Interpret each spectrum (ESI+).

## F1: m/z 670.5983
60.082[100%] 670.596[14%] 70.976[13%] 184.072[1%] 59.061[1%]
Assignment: Ion formula probably C40H80NO6+. Observed at 19.9 min.
Peak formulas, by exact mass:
- 670.596 C40H80NO6+ (precursor)
- 60.082 C3H10N+

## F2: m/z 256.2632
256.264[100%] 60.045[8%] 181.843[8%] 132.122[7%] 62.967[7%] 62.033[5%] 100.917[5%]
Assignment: Ion formula probably C16H34NO+. Observed at 19.9 min.

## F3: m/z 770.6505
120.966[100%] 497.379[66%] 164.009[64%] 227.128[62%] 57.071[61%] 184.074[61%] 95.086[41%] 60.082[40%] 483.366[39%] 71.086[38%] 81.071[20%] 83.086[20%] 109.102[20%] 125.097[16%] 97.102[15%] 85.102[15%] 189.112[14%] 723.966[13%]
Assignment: Small ions: 125.097 C8H13O+, 109.102 C8H13+, 97.102 C7H13+, 95.086 C7H11+, 85.102 C6H13+, 83.086 C6H11+, 81.071 C6H9+, 71.086 C5H11+, 60.082 C3H10N+. Observed at 19.9 min.

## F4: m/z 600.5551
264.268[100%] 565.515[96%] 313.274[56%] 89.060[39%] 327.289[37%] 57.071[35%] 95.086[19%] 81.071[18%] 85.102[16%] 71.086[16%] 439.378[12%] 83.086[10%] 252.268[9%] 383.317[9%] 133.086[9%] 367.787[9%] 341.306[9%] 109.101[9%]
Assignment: Ion formula probably C36H74NO5+. Observed at 19.9 min.

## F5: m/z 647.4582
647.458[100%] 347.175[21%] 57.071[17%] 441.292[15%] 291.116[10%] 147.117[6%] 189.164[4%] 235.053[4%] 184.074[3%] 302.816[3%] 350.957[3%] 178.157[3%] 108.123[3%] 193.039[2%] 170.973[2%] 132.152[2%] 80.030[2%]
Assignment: C42H64O3P+; most likely C42H63O3P as [M+H]+. No structure assigned. Class: Benzene and substituted derivatives. A better scan would help confirm this. Observed at 19.9 min.
Peak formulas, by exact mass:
- 647.458 C42H64O3P+ (precursor)
- 291.116 C16H20O3P+
- 235.053 C12H12O3P+
- 189.164 C14H21+
- 147.117 C11H15+
- 57.071 C4H9+
Possible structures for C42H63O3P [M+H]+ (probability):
- Irgafos 168, CC(C)(C)c1ccc(OP(Oc2ccc(C(C)(C)C)cc2C(C)(C)C)Oc2ccc(C(C)(C)C)cc2C(C)(C)C)c(C(C)(C)C)c1, p=30%
- tris(3,5-ditert-butylphenyl) phosphite, CC(C)(C)c1cc(OP(Oc2cc(C(C)(C)C)cc(C(C)(C)C)c2)Oc2cc(C(C)(C)C)cc(C(C)(C)C)c2)cc(C(C)(C)C)c1, p=5%
- something else, p=65%

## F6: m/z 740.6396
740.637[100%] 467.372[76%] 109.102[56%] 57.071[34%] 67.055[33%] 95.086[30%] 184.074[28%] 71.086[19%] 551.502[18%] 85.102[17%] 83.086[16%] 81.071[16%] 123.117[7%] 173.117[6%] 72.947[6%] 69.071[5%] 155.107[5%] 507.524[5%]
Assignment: Small ions: 123.117 C9H15+, 109.102 C8H13+, 95.086 C7H11+, 85.102 C6H13+, 83.086 C6H11+, 81.071 C6H9+, 71.086 C5H11+, 69.071 C5H9+, 67.055 C5H7+. Observed at 20.0 min.

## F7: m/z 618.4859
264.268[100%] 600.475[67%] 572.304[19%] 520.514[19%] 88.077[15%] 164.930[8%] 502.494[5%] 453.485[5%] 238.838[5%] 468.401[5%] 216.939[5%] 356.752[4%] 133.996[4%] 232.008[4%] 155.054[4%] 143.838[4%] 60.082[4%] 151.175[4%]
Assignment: Composition C34H69NO6P+; not identified further. A better scan would help confirm this. Observed at 20.0 min.

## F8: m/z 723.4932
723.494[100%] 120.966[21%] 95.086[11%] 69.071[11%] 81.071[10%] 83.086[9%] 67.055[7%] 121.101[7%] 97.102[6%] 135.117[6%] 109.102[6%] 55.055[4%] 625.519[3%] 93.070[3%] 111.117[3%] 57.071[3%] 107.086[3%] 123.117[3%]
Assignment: Ion formula probably C39H73NaO8P+. Class: Glycerophospholipids. Observed at 20.0 min.
Peak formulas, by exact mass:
- 723.494 C39H73NaO8P+ (precursor)
- 625.519 C39H70NaO4+
- 135.117 C10H15+
- 123.117 C9H15+
- 121.101 C9H13+
- 111.117 C8H15+
- 109.102 C8H13+
- 107.086 C8H11+
- 97.102 C7H13+
- 95.086 C7H11+
- 93.070 C7H9+
- 83.086 C6H11+
- 81.071 C6H9+
- 69.071 C5H9+
- 67.055 C5H7+
- 57.071 C4H9+
- 55.055 C4H7+

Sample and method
Acquired on: Q Exactive
This injection: run type: standard; method: reverse phase LC, Q Exactive, positive mode; material: lipid standard mix
Data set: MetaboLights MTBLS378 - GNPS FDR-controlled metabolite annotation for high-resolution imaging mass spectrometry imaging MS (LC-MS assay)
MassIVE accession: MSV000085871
